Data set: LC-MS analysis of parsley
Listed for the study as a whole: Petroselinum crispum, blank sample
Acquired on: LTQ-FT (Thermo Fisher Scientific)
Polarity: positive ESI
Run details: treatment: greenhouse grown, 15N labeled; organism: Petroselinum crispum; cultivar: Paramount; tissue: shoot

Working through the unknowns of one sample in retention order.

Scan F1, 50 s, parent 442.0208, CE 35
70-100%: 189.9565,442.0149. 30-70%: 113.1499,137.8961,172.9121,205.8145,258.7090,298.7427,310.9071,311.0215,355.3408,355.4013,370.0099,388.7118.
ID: Reads as inorganic or metal-containing ion. Estimated probability 0.65. The spectrum may be mixed.

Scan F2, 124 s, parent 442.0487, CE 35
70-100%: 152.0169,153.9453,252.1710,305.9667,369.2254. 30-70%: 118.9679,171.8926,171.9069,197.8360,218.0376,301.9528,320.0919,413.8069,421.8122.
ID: Reads as inorganic or metal-containing ion. Estimated probability 0.65.

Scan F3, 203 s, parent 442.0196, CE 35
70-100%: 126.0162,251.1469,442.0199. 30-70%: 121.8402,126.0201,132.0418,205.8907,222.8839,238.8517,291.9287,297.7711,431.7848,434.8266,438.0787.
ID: Reads as inorganic or metal-containing ion. Estimated probability 0.65.
